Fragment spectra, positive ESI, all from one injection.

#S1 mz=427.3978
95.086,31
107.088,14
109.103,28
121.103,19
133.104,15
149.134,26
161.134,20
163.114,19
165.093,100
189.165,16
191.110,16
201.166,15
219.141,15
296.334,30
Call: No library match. No confident formula. Fragments with one fitting formula: 161.134 C12H17+, 149.134 C11H17+, 95.086 C7H11+. Retention 10.1 min.

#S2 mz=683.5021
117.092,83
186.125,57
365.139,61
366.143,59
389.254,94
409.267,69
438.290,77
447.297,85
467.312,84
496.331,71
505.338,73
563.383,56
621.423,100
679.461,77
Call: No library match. No confident formula. Fragments with one fitting formula: 117.092 C6H13O2+. Retention 11.6 min.

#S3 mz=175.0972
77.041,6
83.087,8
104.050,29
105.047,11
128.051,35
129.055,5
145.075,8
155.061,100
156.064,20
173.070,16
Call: Best ion formula, uncertain: C8H15O4+. Possibly formed in the source. Some main peaks are unassigned, so the spectrum may be mixed. Retention 3.0 min.

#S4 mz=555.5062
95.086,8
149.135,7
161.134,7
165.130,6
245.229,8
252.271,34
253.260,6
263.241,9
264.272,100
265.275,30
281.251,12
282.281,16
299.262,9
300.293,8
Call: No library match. No confident formula. Fragments with one fitting formula: 95.086 C7H11+. Retention 10.5 min.

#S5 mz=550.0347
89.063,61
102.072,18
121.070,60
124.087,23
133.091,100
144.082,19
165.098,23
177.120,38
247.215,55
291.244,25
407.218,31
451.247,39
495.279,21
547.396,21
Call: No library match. No confident formula. Fragments with one fitting formula: 124.087 C6H10N3+. Retention 6.9 min.

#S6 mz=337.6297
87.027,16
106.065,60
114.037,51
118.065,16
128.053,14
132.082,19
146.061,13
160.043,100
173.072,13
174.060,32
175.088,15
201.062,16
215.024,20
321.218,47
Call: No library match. No confident formula. Fragments with one fitting formula: 132.082 C9H10N+, 118.065 C8H8N+, 106.065 C7H8N+. Retention 3.8 min.

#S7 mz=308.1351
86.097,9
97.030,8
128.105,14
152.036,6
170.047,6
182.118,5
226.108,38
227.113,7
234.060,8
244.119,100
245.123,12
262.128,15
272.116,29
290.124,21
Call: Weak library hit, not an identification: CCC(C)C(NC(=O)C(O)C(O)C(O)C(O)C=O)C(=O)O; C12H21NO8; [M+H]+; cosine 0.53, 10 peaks. Ranked ion formulas (unconfirmed): C12H22NO8+, score 0.75. Top candidate: [M+H]+ of C12H21NO8. Under C12H22NO8+: peaks explained: 290.124 C12H20NO7+, 244.119 C11H18NO5+, 226.108 C11H16NO4+, 182.118 C10H16NO2+, 86.097 C5H12N+. Neutral losses: CH2O2 + H2O to 244.119. Retention 0.4 min.

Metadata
Sample origin: Homo sapiens
MS platform: maXis
Preparation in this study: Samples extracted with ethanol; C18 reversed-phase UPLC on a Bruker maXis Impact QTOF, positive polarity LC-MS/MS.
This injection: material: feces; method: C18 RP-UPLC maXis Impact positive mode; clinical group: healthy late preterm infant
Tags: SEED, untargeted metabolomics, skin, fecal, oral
